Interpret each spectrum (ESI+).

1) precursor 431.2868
70.0653 = 0.34 <C4H8N+>, 72.0811 = 0.33 <C4H10N+>, 74.0602 = 0.13 <C3H8NO+>, 84.0442 = 0.07 <C4H6NO+>, 84.0808 = 0.16 <C5H10N+>, 86.0965 = 1.00 <C5H12N+>, 89.0598 = 0.21 <C4H9O2+>, 104.0527 = 0.08, 116.0708 = 0.05 <C5H10NO2+>, 120.0813 = 0.05 <C8H10N+>, 129.1022 = 0.13 <C6H13N2O+>, 132.1015 = 0.05 <C6H14NO2+>, 133.0858 = 0.07 <C6H13O3+>, 143.1184 = 0.06 <C7H15N2O+>, 159.0918 = 0.05 <C10H11N2+>, 173.1283 = 0.15 <C8H17N2O2+>, 182.1290 = 0.22 <C9H16N3O+>, 183.1127 = 0.27 <C9H15N2O2+>, 185.1650 = 0.21 <C10H21N2O+>, 188.0708 = 0.27 <C11H10NO2+>, 200.1396 = 0.17 <C9H18N3O2+>, 201.1236 = 0.16 <C9H17N2O3+>, 203.1391 = 0.06 <C9H19N2O3+>, 205.0972 = 0.25 <C11H13N2O2+>, 210.1227 = 0.06, 213.1599 = 0.07 <C11H21N2O2+>, 219.1344 = 0.27 <C9H19N2O4+>, 228.1345 = 0.06 <C10H18N3O3+>
Interpretation: Ion C20H39N4O6+, likely [M+H]+ of C20H38N4O6; structure open. Likely class: Polypeptides. A better scan would help confirm this. Elutes at 153 s.

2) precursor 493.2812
72.0811 = 0.03 <C4H10N+>, 84.0809 = 0.09 <C5H10N+>, 86.0965 = 0.03 <C5H12N+>, 98.0965 = 0.23 <C6H12N+>, 100.0757 = 0.13 <C5H10NO+>, 112.1121 = 0.12 <C7H14N+>, 113.0712 = 0.03 <C5H9N2O+>, 119.0492 = 0.17 <C8H7O+>, 120.0573 = 0.11 <C8H8O+•>, 129.1385 = 0.10 <C7H17N2+>, 155.1180 = 0.38 <C8H15N2O+>, 169.1330 = 0.03 <C9H17N2O+>, 171.1490 = 0.03 <C9H19N2O+>, 212.1761 = 0.06 <C11H22N3O+>, 214.1914 = 0.09 <C11H24N3O+>, 229.2024 = 0.18 <C11H25N4O+>, 251.0703 = 0.24 <C16H11O3+>, 252.0734 = 0.03, 253.0855 = 0.04 <C16H13O3+>, 265.0857 = 0.53 <C17H13O3+>, 266.0885 = 0.06, 322.1429 = 0.06, 348.1602 = 0.03 <C22H22NO3+>, 419.1960 = 0.03 <C25H27N2O4+>, 450.2406 = 0.05, 464.2551 = 0.10 <C27H34N3O4+>, 476.2547 = 0.05 <C28H34N3O4+>, 493.2813 = 1.00 <precursor>
Interpretation: Tentatively O=C1C2c3cc(ccc3OC2c2ccc(O)cc2)C2CC(O)=NCCCN1CCCCNCCCN2 or a related isomer (C28H36N4O4, [M+H]+). Likely class: 2-arylbenzofuran flavonoids. Elutes at 156 s.
Ranked candidates for C28H36N4O4 [M+H]+: O=C1C2c3cc(ccc3OC2c2ccc(O)cc2)C2CC(O)=NCCCN1CCCCNCCCN2: 0.35; O=C1CC2NCCCNCCCCN(CCCN1)C(=O)C=Cc1ccc(O)c(c1)Oc1ccc2cc1: 0.12; O=C1CC2NCCCNCCCCN(CCCN1)C(=O)C1c3c(cccc32)OC1c1ccc(O)cc1: 0.11; O=C1CC2NCCCCNCCCN(CCCN1)C(=O)C1c3cc2ccc3OC1c1ccc(O)cc1: 0.06; other: 0.36

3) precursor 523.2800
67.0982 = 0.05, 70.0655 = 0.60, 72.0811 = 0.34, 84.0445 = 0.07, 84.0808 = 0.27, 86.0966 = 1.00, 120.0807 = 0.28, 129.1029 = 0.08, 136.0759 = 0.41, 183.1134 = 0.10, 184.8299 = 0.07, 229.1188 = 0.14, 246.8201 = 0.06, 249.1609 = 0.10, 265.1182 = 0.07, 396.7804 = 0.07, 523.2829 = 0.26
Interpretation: Formula candidates: C30H39N2O6+, score 0.77. Assuming C30H39N2O6+: main product ions: 265.1182 C13H17N2O4+, 229.1188 C10H17N2O4+, 183.1134 C9H15N2O2+, 136.0759 C8H10NO+, 129.1029 C6H13N2O+, 120.0807 C8H10N+, 86.0966 C5H12N+, 84.0808 C5H10N+, 84.0445 C4H6NO+, 72.0811 C4H10N+, 70.0655 C4H8N+. Elutes at 156 s.

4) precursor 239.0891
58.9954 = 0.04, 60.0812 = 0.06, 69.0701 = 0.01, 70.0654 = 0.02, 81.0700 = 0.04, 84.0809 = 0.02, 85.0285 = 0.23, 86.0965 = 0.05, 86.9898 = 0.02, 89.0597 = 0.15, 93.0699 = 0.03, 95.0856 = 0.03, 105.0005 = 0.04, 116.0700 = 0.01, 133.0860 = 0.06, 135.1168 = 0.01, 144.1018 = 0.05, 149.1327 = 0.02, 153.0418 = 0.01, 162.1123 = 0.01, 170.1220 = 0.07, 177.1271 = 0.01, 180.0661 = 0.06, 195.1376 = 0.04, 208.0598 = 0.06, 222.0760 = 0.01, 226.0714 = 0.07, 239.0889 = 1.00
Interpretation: Fragments with one fitting formula: 162.1123 C7H16NO3+, 133.0860 C6H13O3+, 95.0856 C7H11+, 93.0699 C7H9+, 89.0597 C4H9O2+, 86.0965 C5H12N+, 85.0285 C4H5O2+, 84.0809 C5H10N+, 81.0700 C6H9+, 70.0654 C4H8N+, 60.0812 C3H10N+. Commonly read as 133.0860 (polyethylene glycol unit), 89.0597 (polyethylene glycol unit), 86.0965 (leucine or isoleucine immonium), though other structures fit. Elutes at 158 s.

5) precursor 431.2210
60.0812 = 0.20 <C3H10N+>, 70.0654 = 0.09 <C4H8N+>, 72.0810 = 0.14 <C4H10N+>, 79.0543 = 0.09 <C6H7+>, 84.0808 = 0.09 <C5H10N+>, 85.0285 = 1.00 <C4H5O2+>, 86.0965 = 0.13 <C5H12N+>, 93.0700 = 0.10 <C7H9+>, 107.0856 = 0.13 <C8H11+>, 121.1012 = 0.16 <C9H13+>, 122.0271 = 0.07 <C3H8NO2S+>, 130.0862 = 0.28 <C6H12NO2+>, 131.0862 = 0.03, 144.1018 = 0.19 <C7H14NO2+>, 148.0966 = 0.04, 149.0960 = 0.09 <C10H13O+>, 167.1066 = 0.08 <C10H15O2+>, 228.1337 = 0.03, 251.1275 = 0.29 <C14H19O4+>, 296.1856 = 0.05 <C16H26NO4+>, 431.2209 = 0.65 <precursor>
Interpretation: Ion formula probably C20H35N2O6S+. Elutes at 159 s.

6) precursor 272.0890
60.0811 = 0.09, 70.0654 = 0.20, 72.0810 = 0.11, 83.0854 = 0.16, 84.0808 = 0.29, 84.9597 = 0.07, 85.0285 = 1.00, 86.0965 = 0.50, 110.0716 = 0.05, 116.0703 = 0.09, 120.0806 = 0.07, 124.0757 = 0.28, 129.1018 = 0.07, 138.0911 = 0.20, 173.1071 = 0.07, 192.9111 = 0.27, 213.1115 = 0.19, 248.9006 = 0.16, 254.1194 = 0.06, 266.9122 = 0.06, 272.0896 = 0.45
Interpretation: Formula candidates: C8H19NO7P+, score 0.18. Fragments with one fitting formula: 138.0911 C8H12NO+, 124.0757 C7H10NO+, 120.0806 C8H10N+, 116.0703 C5H10NO2+, 110.0716 C5H8N3+, 86.0965 C5H12N+, 85.0285 C4H5O2+, 84.0808 C5H10N+, 83.0854 C6H11+, 72.0810 C4H10N+, 70.0654 C4H8N+, 60.0811 C3H10N+. Commonly read as 86.0965 (leucine or isoleucine immonium), 85.0285 (the acylcarnitine marker), 84.0808 (lysine or pipecolate immonium), though other structures fit. Elutes at 160 s.

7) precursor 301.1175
70.0654 = 0.06 <C4H8N+>, 72.0810 = 0.07 <C4H10N+>, 84.0806 = 0.08 <C5H10N+>, 86.0965 = 0.43, 89.0598 = 0.06, 120.0807 = 0.14 <C8H10N+>, 129.1023 = 0.05, 132.1019 = 0.07, 143.1181 = 0.27, 171.1128 = 0.06, 180.1017 = 0.06 <C10H14NO2+>, 227.0817 = 0.08 <C13H11N2O2+>, 227.1175 = 0.16 <C14H15N2O+>, 240.0904 = 0.05, 241.0973 = 0.05 <C14H13N2O2+>, 255.1125 = 1.00 <C15H15N2O2+>, 256.1155 = 0.07, 283.1078 = 0.09 <C16H15N2O3+>, 301.1180 = 0.14 <precursor>
Interpretation: Ion C16H17N2O4+, likely [M+H]+ of C16H16N2O4; structure open. Elutes at 161 s.

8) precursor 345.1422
70.0655 = 0.07 <C4H8N+>, 72.0810 = 0.17 <C4H10N+>, 74.0603 = 0.11 <C3H8NO+>, 84.0810 = 0.05 <C5H10N+>, 86.0965 = 1.00 <C5H12N+>, 120.0807 = 0.07 <C8H10N+>, 132.1022 = 0.08 <C6H14NO2+>, 142.1227 = 0.13 <C8H16NO+>, 152.1071 = 0.07 <C9H14NO+>, 169.1337 = 0.06 <C9H17N2O+>, 185.1649 = 0.32, 186.1682 = 0.07, 187.1442 = 0.32 <C9H19N2O2+>, 197.1293 = 0.05, 199.1810 = 0.07, 213.1601 = 0.08, 215.1390 = 0.26 <C10H19N2O3+>, 233.1495 = 0.17, 282.0742 = 0.08, 328.0807 = 0.03, 328.2223 = 0.04, 345.1431 = 0.47 <precursor>
Interpretation: Ion formula probably C16H22N2NaO5+. Another ion of the same compound would help confirm this. Elutes at 164 s.

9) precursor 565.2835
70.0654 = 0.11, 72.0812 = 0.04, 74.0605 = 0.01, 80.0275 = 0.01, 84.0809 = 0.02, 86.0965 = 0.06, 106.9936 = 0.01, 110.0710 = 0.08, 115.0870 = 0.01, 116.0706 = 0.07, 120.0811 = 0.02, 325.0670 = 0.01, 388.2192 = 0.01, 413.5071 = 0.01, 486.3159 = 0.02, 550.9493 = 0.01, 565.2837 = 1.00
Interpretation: Fragments with one fitting formula: 120.0811 C8H10N+, 116.0706 C5H10NO2+, 115.0870 C5H11N2O+, 110.0710 C5H8N3+, 86.0965 C5H12N+, 84.0809 C5H10N+, 74.0605 C3H8NO+, 72.0812 C4H10N+, 70.0654 C4H8N+. Commonly read as 120.0811 (phenylalanine immonium), 110.0710 (histidine immonium), 86.0965 (leucine or isoleucine immonium), though other structures fit. Elutes at 169 s.

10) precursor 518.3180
55.0546 = 0.04 <C4H7+>, 61.0824 = 0.04, 70.0655 = 0.58 <C4H8N+>, 72.0811 = 0.89 <C4H10N+>, 74.0603 = 0.07 <C3H8NO+>, 84.0445 = 0.07 <C4H6NO+>, 84.0809 = 0.24 <C5H10N+>, 86.0966 = 1.00 <C5H12N+>, 110.0715 = 0.10 <C5H8N3+>, 129.1020 = 0.09 <C6H13N2O+>, 173.1280 = 0.27 <C8H17N2O2+>, 201.1237 = 0.29 <C9H17N2O3+>, 219.1346 = 0.12 <C9H19N2O4+>, 282.1815 = 0.08 <C14H24N3O3+>, 314.8532 = 0.06
Interpretation: Ion formula probably C23H44N5O8+. Elutes at 170 s.

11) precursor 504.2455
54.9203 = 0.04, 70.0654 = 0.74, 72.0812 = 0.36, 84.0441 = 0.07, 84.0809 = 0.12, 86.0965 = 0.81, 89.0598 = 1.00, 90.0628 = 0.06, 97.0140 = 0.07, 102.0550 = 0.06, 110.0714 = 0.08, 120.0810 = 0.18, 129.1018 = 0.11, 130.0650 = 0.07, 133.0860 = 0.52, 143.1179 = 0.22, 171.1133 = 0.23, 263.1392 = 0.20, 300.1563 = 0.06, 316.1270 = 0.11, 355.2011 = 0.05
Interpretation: Formula candidates: C24H34N5O7+, score 0.09. Fragments with one fitting formula: 171.1133 C8H15N2O2+, 143.1179 C7H15N2O+, 133.0860 C6H13O3+, 130.0650 C9H8N+, 129.1018 C6H13N2O+, 120.0810 C8H10N+, 110.0714 C5H8N3+, 102.0550 C4H8NO2+, 89.0598 C4H9O2+, 86.0965 C5H12N+, 84.0809 C5H10N+, 84.0441 C4H6NO+, 72.0812 C4H10N+, 70.0654 C4H8N+. Commonly read as 133.0860 (polyethylene glycol unit), 120.0810 (phenylalanine immonium), 89.0598 (polyethylene glycol unit), though other structures fit. Elutes at 172 s.

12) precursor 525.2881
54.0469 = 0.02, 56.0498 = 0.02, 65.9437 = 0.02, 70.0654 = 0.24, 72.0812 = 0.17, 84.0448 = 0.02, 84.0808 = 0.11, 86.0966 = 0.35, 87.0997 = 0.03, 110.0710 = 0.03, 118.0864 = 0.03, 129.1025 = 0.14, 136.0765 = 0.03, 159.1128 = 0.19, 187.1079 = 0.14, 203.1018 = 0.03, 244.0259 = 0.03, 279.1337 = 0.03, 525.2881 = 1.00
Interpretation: Fragments with one fitting formula: 159.1128 C7H15N2O2+, 129.1025 C6H13N2O+, 118.0864 C5H12NO2+, 110.0710 C5H8N3+, 86.0966 C5H12N+, 84.0808 C5H10N+, 84.0448 C4H6NO+, 72.0812 C4H10N+, 70.0654 C4H8N+, 56.0498 C3H6N+. Commonly read as 86.0966 (leucine or isoleucine immonium), 84.0808 (lysine or pipecolate immonium), 70.0654 (proline immonium), though other structures fit. Elutes at 172 s.

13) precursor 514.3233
70.0654 = 0.44 <C4H8N+>, 72.0811 = 0.04, 86.0965 = 0.46 <C5H12N+>, 187.1078 = 1.00 <C8H15N2O3+>, 187.1438 = 0.04 <C9H19N2O2+>, 188.1111 = 0.04, 197.1289 = 0.12 <C10H17N2O2+>, 300.1915 = 0.08 <C14H26N3O4+>, 310.2113 = 0.05
Interpretation: Ion formula probably C24H44N5O7+. Elutes at 176 s.

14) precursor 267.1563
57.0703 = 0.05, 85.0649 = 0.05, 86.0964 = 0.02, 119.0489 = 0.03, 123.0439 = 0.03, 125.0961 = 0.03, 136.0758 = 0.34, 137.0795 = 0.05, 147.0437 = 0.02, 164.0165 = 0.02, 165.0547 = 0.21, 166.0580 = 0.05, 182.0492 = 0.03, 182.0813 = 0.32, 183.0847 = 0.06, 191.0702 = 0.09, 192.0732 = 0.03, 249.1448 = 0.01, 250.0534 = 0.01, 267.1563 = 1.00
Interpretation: Fragments with one fitting formula: 125.0961 C8H13O+, 86.0964 C5H12N+, 85.0649 C5H9O+, 57.0703 C4H9+. Elutes at 178 s.

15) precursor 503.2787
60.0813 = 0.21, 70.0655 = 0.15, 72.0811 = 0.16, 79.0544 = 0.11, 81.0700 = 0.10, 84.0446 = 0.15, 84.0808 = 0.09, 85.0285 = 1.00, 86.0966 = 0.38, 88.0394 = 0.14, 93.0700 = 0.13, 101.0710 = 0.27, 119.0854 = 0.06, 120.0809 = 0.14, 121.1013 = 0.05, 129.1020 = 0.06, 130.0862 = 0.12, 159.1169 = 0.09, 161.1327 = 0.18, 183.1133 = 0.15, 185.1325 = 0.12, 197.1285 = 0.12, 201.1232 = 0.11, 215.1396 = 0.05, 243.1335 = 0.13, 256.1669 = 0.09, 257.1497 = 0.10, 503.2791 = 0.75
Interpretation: Formula candidates: C24H43N2O7S+, score 0.25. Fragments with one fitting formula: 161.1327 C12H17+, 159.1169 C12H15+, 130.0862 C6H12NO2+, 129.1020 C6H13N2O+, 121.1013 C9H13+, 120.0809 C8H10N+, 119.0854 C9H11+, 101.0710 C4H9N2O+, 93.0700 C7H9+, 88.0394 C3H6NO2+, 86.0966 C5H12N+, 85.0285 C4H5O2+, 84.0808 C5H10N+, 84.0446 C4H6NO+, 81.0700 C6H9+, 79.0544 C6H7+, 72.0811 C4H10N+, 70.0655 C4H8N+, 60.0813 C3H10N+. Commonly read as 86.0966 (leucine or isoleucine immonium), 85.0285 (the acylcarnitine marker), 84.0446 (glutamate or glutamine fragment), though other structures fit. Elutes at 179 s.

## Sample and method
Sample origin: Homo sapiens
MS platform: Q Exactive
Preparation in this study: Stool (about 30 mg) extracted; C18 reversed-phase LC-MS/MS, positive mode, Q Exactive; 5 µL injection.
Run details: method: C18 reversed-phase, positive mode, Q Exactive; clinical group: inflammatory bowel disease; material: feces
Data set: SEED - Hyperbaric
